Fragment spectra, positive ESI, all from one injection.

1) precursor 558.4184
{"mz": [236.2375,150.0212,318.2113,55.0562,82.0637,237.2397,57.0708,135.1169,85.0262,490.1825,83.0854,93.0701,67.0532,137.1305,81.0686,133.0096,124.0074,250.2483,79.0527,236.2060,107.0842,254.2463,89.0599,69.0695,95.0866,535.0295,152.0157,180.1753], "i": [100,26,14,13,9,9,8,7,7,7,7,7,6,6,5,5,5,5,4,4,3,3,3,3,3,3,2,2], "ann": ["C16H30N+","C4H8NO3S+","C16H32NO3S+","","","","C4H9+","C10H15+","","","C6H11+","C7H9+","C5H7+","","","C8H5S+","","","","","","","","","","","",""]}
Ion formula probably C31H60NO5S+. This scan alone may not settle the call. Eluted at 861 s.

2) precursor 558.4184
{"mz": [318.2097,236.2364,319.2127,558.4186,476.4463,237.2418,93.0698,67.0536,258.2431,59.0482,320.2241,290.2887,516.2729,85.1009,89.0587,340.2273,171.0800,57.0696,82.0656,117.0889,260.2053,113.0945,183.0988,338.2377,397.2708,95.0847,240.2332,219.2081], "i": [100,61,39,23,16,11,10,9,9,8,8,6,6,6,6,5,4,4,4,4,4,4,4,4,4,4,3,3], "ann": ["C16H32NO3S+","C16H30N+","","C31H60NO5S+ (precursor)","C31H58NO2+ loss of H2O3S","","C7H9+","C5H7+","C15H32NO2+","C3H7O+","C16H34NO3S+","","","C6H13+","","","C12H11O+","C4H9+","C5H8N+","","","","","","","","",""]}
[M+H]+ of C31H59NO5S; probably CCCCCC=CCCCCCCCC(=O)NC(CS(=O)(=O)O)C(O)C=CCCCCCCCCCCC or a near isomer. Class: Fatty Acyls. Eluted at 860 s.
Ranked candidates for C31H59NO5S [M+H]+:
- CCCCCC=CCCCCCCCC(=O)NC(CS(=O)(=O)O)C(O)C=CCCCCCCCCCCC: 0.70
- something else: 0.30

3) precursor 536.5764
{"mz": [57.0700,55.0540,102.0904,88.0755,284.2950,69.0703,74.0590,116.1069,83.0852,60.0449,85.1018,58.0725,105.0684,200.2024,97.0651,419.2202,83.0480,98.0957,282.2803,82.0371,73.0455,154.0755,158.1518,71.0857,355.2483,71.0503,93.0442,95.0451], "i": [100,27,22,20,13,12,10,10,8,8,7,6,6,6,5,5,5,5,5,4,4,4,4,4,4,4,4,3], "ann": ["C4H9+","C4H7+","C5H12NO+","C4H10NO+","C18H38NO+","C5H9+","C3H8NO+","C6H14NO+","C6H11+","C2H6NO+","C6H13+","","","","C6H9O+","","","C6H12N+","C18H36NO+","","","","","","","","",""]}
Ion formula probably C36H74NO+. Eluted at 860 s.
Ranked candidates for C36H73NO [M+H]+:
- hexatriacontanamide, CCCCCCCCCCCCCCCCCCCCCCCCCCCCCCCCCCCC(N)=O: 0.05
- N-octadecyloctadecanamide, CCCCCCCCCCCCCCCCCCNC(=O)CCCCCCCCCCCCCCCCC: 0.05
- something else: 0.90

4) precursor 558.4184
{"mz": [318.2100,236.2367,319.2119,476.4446,258.2443,558.4170,332.2249,320.2214,237.2388,82.0636,135.1162,109.1009,93.0694,477.4468,259.2477,338.2351,83.0727,83.0831,79.0527,71.0483,124.0065,89.0615], "i": [100,42,18,10,10,9,6,5,5,4,3,3,3,3,3,3,3,3,2,2,2,2], "ann": ["C16H32NO3S+","C16H30N+","","C31H58NO2+ loss of H2O3S","","C31H60NO5S+ (precursor)","C17H34NO3S+","","","","","","","","","","","","","","",""]}
[M+H]+ of C31H59NO5S; probably CCCCCC=CCCCCCCCC(=O)NC(CS(=O)(=O)O)C(O)C=CCCCCCCCCCCC or a near isomer. Class: Fatty Acyls. Eluted at 859 s.
Ranked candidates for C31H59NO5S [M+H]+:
- CCCCCC=CCCCCCCCC(=O)NC(CS(=O)(=O)O)C(O)C=CCCCCCCCCCCC: 0.71
- something else: 0.29

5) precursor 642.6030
{"mz": [60.0449,95.0859,69.0700,86.0592,58.0653,56.0495,55.0544,57.0695,81.0694,71.0863,70.0654,97.1004,83.0848,105.0693,61.0482,69.0327,180.0736,83.0499,67.0531,109.1018,68.0490,191.0847,85.1020,642.5958,209.1338,543.5658,110.0953,93.0688], "i": [100,40,28,27,24,24,22,18,17,16,15,13,13,12,12,12,11,10,10,10,9,9,9,9,8,8,8,8], "ann": ["","C7H11+","C5H9+","","","","C4H7+","C4H9+","C6H9+","C5H11+","","C7H13+","C6H11+","C8H9+","","C4H5O+","","C5H7O+","","C8H13+","","","C6H13+","C39H80NO5+ (precursor)","","","",""]}
Ion formula probably C39H80NO5+. Eluted at 840 s.

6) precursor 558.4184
{"mz": [318.2088,236.2378,319.2124,258.2428,558.4176,135.1163,83.0854,476.4480,237.2382,121.1009,71.0862,111.1147,151.1465,477.4485,333.2318,320.2024,423.2195,338.2346,191.1416,71.0483,218.9205,166.1646,500.1980,352.2502,132.0092,268.2964,269.3026,64.9790], "i": [100,55,33,19,16,15,12,12,9,9,9,8,8,7,7,7,7,7,6,6,6,6,5,5,5,5,5,5], "ann": ["C16H32NO3S+","C16H30N+","","C15H32NO2+","C31H60NO5S+ (precursor)","C10H15+","C6H11+","C31H58NO2+ loss of H2O3S","","C9H13+","C5H11+","","","","","","","C16H36NO4S+","","C4H7O+","","","","C17H38NO4S+","","","",""]}
Ion formula probably C31H60NO5S+. Eluted at 861 s.

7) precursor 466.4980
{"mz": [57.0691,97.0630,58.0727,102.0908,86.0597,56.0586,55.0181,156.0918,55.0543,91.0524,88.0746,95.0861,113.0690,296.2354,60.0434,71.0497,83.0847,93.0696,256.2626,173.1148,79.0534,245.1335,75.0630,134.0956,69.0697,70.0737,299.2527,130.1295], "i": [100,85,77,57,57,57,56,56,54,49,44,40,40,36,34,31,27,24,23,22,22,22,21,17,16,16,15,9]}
Ion formula probably C31H64NO+. Eluted at 836 s.

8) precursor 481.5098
{"mz": [57.0702,55.0537,107.0856,189.1476,205.1021,58.0721,85.1015,206.9459,95.0850,183.1139,97.1000,80.0601,105.0686,155.0855,226.1559,92.0578], "i": [100,29,27,23,22,22,21,18,14,11,10,9,8,8,8,3], "ann": ["C4H9+","C4H7+","C8H11+","","","","C6H13+","","C7H11+","","","","","","",""]}
Ion formula C31H65N2O+; adduct and structure open. This scan alone may not settle the call. Eluted at 837 s.

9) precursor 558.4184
{"mz": [236.2378,150.0205,237.2406,318.2094,124.0067,69.0703,71.0860,81.0703,57.0696,107.0828,93.0689,95.0852,84.0884,104.1055,114.0913,67.0543,193.1939,123.1156,82.0659,149.1307,79.0539,135.1154,139.1334,138.0198,136.1214,132.0095,227.0862,94.0641], "i": [100,44,38,20,19,17,15,10,10,10,8,8,8,8,8,8,7,7,7,7,6,6,6,6,5,5,5,5], "ann": ["C16H30N+","","","C16H32NO3S+","C2H6NO3S+","C5H9+","C5H11+","C6H9+","C4H9+","","C7H9+","C7H11+","","","C6H12NO+","C5H7+","C14H25+","","C5H8N+","","C6H7+","","","","","","","C6H8N+"]}
Tentatively CCCCCC=CCCCCCCCC(=O)NC(CS(=O)(=O)O)C(O)C=CCCCCCCCCCCC or a related isomer (C31H59NO5S, [M+H]+). Class: Fatty Acyls. Eluted at 860 s.
Ranked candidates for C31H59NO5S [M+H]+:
- CCCCCC=CCCCCCCCC(=O)NC(CS(=O)(=O)O)C(O)C=CCCCCCCCCCCC: 0.54
- something else: 0.46

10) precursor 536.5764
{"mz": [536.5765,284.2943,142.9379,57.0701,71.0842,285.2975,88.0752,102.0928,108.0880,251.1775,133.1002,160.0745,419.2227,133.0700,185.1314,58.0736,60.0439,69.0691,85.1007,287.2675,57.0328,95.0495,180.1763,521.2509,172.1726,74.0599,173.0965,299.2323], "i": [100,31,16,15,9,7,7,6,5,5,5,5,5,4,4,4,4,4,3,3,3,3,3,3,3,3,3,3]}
Ion C36H74NO+, likely [M+H]+ of C36H73NO; structure open. Eluted at 847 s.

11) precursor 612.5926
{"mz": [60.0444,57.0705,254.2485,95.0857,282.2795,71.0857,236.2378,264.2684,300.2890,286.2741,83.0856,250.2483,272.2593,56.0493,85.1008,82.0627,283.2817,268.2632,93.0691,251.2534,81.0693,58.0724,137.1308,80.0558,84.0895,58.0284,98.1031,121.0983], "i": [100,31,24,15,13,13,11,11,10,10,9,8,8,8,7,7,7,7,6,6,5,5,4,4,4,4,4,4], "ann": ["C2H6NO+","C4H9+","C16H32NO+","C7H11+","C18H36NO+","C5H11+","C16H30N+","C18H34N+","C18H38NO2+","C17H36NO2+","C6H11+","","C16H34NO2+","C3H6N+","C6H13+","","","C17H34NO+","C7H9+","","C6H9+","","","","","C2H4NO+","",""]}
Ion C38H78NO4+, likely [M+H]+ of C38H77NO4; structure open. Class: Sphingolipids. Eluted at 856 s.

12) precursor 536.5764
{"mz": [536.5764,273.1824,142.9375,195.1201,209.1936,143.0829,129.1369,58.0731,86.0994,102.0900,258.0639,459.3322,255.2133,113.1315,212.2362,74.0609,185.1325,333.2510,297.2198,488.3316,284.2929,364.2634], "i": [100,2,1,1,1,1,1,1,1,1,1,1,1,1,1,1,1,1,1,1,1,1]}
Ion formula probably C36H74NO+. This scan alone may not settle the call. Eluted at 859 s.

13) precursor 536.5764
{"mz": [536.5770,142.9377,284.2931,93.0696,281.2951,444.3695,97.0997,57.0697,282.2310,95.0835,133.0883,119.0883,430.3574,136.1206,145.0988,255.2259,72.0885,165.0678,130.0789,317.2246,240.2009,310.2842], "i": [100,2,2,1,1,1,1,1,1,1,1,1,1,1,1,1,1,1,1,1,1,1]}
Ion formula probably C36H74NO+. This scan alone may not settle the call. Eluted at 855 s.

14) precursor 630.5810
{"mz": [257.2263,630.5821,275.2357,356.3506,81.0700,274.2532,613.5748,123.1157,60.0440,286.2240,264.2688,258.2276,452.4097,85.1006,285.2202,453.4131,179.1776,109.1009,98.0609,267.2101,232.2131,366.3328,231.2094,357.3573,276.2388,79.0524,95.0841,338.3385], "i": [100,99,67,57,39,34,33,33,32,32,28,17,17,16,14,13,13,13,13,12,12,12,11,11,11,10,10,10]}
Ranked ion formulas (unconfirmed): C41H76NO3+ 0.71. If C41H76NO3+: fragment formulas: 452.4097 C28H54NO3+, 356.3506 C22H46NO2+, 285.2202 C20H29O+, 275.2357 C19H31O+, 274.2532 C19H32N+, 267.2101 C20H27+, 264.2688 C18H34N+, 257.2263 C19H29+, 231.2094 C17H27+, 109.1009 C8H13+, 98.0609 C5H8NO+, 85.1006 C6H13+, 81.0700 C6H9+, 60.0440 C2H6NO+. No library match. Eluted at 842 s.

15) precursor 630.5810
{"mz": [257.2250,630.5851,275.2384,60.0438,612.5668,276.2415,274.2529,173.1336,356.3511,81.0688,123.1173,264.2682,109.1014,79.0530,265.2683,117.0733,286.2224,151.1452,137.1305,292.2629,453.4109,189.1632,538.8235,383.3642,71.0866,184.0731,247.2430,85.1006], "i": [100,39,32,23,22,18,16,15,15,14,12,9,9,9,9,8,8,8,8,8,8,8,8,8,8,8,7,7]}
Low-mass fragments fit 123.1173 C9H15+, 109.1014 C8H13+, 85.1006 C6H13+, 60.0438 C2H6NO+. No confident formula. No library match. Eluted at 845 s.

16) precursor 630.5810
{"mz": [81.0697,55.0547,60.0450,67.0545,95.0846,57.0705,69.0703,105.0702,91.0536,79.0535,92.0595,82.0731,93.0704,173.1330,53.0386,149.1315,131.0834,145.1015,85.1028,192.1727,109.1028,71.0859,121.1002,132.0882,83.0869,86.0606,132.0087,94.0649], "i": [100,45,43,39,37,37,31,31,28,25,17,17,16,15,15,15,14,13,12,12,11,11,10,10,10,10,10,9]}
Ranked ion formulas (unconfirmed): C41H76NO3+ 0.76. If C41H76NO3+: fragments: 173.1330 C13H17+, 149.1315 C11H17+, 145.1015 C11H13+, 121.1002 C9H13+, 105.0702 C8H9+, 95.0846 C7H11+, 94.0649 C6H8N+, 93.0704 C7H9+, 91.0536 C7H7+, 86.0606 C4H8NO+, 81.0697 C6H9+, 79.0535 C6H7+, 71.0859 C5H11+, 69.0703 C5H9+, 67.0545 C5H7+, 60.0450 C2H6NO+, 57.0705 C4H9+, 55.0547 C4H7+, 53.0386 C4H5+. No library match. Eluted at 844 s.

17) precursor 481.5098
{"mz": [57.0704,71.0850,85.1011,69.0692,121.1003,242.2817,173.1332,105.0708,107.0853,214.2494,81.0690,235.1483,186.2204,72.0440,73.0267,175.1498,93.0694,137.1325,240.2290,459.4423,83.0875,187.1121,270.3204,368.4342,133.1125], "i": [100,73,44,29,21,18,17,14,13,13,13,12,11,11,10,9,8,8,7,5,4,4,4,4,3], "ann": ["C4H9+","C5H11+","C6H13+","C5H9+","C9H13+","","","","C8H11+","","C6H9+","","","C3H6NO+","","","C7H9+","C10H17+","","","","","","",""]}
Ion C31H65N2O+, likely [M+H]+ of C31H64N2O; structure open. Eluted at 837 s.
Ranked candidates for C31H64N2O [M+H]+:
- 1-dodecyl-3-octadecylurea, CCCCCCCCCCCCCCCCCCNC(=O)NCCCCCCCCCCCC: 0.16
- CCCCCCCCCCCCCCCCNC(=O)NCCCCCCCCCCCCCC (in silico): 0.08
- something else: 0.76

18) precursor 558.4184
{"mz": [82.0648,55.0541,67.0546,95.0839,69.0695,236.2376,96.0803,95.0735,121.0999,93.0695,124.0052,57.0687,68.0493,150.0235,56.0593,108.0878,59.0484,151.0270,112.0745,109.0993,70.0647,198.1022,133.0972,90.9759,107.0840,237.2373,124.1114,79.0561], "i": [100,84,45,38,35,34,33,28,27,25,25,24,24,23,23,23,22,19,18,13,12,12,11,11,9,6,6,6], "ann": ["C5H8N+","C4H7+","C5H7+","","C5H9+","C16H30N+","C6H10N+","","","C7H9+","","","C4H6N+","","","","C3H7O+","C7H5NO3+•","","","C4H8N+","","","","","","C8H14N+",""]}
Ion formula probably C31H60NO5S+. Eluted at 861 s.

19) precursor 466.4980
{"mz": [466.4992,57.0694,242.2482,57.0318,59.0482,243.2492,116.0136,197.0930,85.1025,228.2311,203.9503,256.2625,169.1686,340.3514,171.1164,214.2156,102.0916,71.0853,176.1450,277.3033,169.1863,313.3218,60.0457], "i": [100,86,54,42,37,34,33,25,23,23,22,21,19,17,16,16,13,9,7,6,6,4,3], "ann": ["C31H64NO+ (precursor)","C4H9+","C15H32NO+","","C3H7O+","","","","","C14H30NO+","","C16H34NO+","","","","C13H28NO+","C5H12NO+","C5H11+","","","","",""]}
Ion formula probably C31H64NO+. Eluted at 836 s.

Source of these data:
Species: Tunicata
Instrument: 6545 Q-TOF LC/MS
Preparation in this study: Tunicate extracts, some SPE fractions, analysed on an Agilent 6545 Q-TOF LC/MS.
Material: tunicate
Method: Agilent 6545 Q-TOF LC/MS
Study: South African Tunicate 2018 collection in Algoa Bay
